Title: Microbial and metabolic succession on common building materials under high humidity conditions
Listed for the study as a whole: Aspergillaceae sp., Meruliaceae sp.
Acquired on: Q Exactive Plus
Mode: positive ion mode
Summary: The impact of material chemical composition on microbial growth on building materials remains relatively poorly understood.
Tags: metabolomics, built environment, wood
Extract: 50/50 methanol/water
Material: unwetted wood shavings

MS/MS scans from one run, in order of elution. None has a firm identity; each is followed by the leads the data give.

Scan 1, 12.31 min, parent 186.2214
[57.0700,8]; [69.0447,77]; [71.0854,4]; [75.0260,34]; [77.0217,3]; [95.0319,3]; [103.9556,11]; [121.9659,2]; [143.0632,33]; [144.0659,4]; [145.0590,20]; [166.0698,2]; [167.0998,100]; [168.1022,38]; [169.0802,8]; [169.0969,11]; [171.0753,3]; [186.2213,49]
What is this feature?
Best ion formula, uncertain: C12H28N+. The call may need more than this one scan. Much of the strong signal is not assigned to this ion.

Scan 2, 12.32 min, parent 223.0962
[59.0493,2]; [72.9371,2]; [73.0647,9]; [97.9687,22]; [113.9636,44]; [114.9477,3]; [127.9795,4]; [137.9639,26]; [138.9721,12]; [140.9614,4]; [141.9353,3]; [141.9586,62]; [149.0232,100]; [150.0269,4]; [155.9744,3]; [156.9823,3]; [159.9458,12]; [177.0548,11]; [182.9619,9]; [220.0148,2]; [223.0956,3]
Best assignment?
Tentatively Diethyl phthalate, CCOC(=O)c1ccccc1C(=O)OCC (C12H14O4, [M+H]+). Much of the strong signal is not assigned to this ion.

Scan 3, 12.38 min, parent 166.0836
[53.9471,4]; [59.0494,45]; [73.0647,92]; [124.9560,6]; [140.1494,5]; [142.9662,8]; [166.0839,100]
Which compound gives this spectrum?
C7H13NNaO2+; most likely C7H13NO2 as [M+Na]+. No structure assigned. This ion alone may not settle the call.
Peak assignments: 59.0494: C3H7O+; 73.0647: C4H9O+ loss of C3H4NNaO; 166.0839: precursor

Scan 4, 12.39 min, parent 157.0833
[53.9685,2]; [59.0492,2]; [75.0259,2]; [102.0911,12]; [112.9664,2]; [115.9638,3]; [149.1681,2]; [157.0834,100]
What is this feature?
The ion is C6H14NaO3+. This ion alone may not settle the call.

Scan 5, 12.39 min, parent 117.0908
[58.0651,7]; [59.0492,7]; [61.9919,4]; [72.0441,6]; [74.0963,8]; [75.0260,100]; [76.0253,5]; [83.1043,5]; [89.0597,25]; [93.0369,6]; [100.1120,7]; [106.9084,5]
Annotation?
The ion is C6H13O2+. This scan alone may not settle the call. Much of the strong signal is not assigned to this ion.

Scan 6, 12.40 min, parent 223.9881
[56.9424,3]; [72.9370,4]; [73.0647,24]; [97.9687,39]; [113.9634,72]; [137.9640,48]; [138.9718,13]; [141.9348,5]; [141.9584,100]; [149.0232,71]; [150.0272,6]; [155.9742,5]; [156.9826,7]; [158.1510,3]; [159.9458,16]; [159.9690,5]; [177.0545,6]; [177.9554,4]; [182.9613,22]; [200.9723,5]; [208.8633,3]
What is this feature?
Likely inorganic or metal-containing ion.

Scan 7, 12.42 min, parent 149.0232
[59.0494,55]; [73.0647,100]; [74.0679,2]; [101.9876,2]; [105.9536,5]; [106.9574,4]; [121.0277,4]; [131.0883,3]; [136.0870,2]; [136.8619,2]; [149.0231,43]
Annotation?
The ion is C8H5O3+. This scan alone may not settle the call. Much of the strong signal is not assigned to this ion.

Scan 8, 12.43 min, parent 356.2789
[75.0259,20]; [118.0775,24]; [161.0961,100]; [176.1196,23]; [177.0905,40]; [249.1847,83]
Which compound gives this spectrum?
Tentatively 1,4-bis(2-tert-butylperoxypropan-2-yl)benzene, CC(C)(C)OOC(C)(C)c1ccc(C(C)(C)OOC(C)(C)C)cc1 (C20H34O4, [M+NH4]+).
Ranked candidates for C20H34O4 [M+NH4]+: 1,4-bis(2-tert-butylperoxypropan-2-yl)benzene, CC(C)(C)OOC(C)(C)c1ccc(C(C)(C)OOC(C)(C)C)cc1: 0.56; other: 0.44
Peak assignments: 118.0775: C9H10+•; 161.0961: C11H13O+; 176.1196: C12H16O+•; 177.0905: C11H13O2+
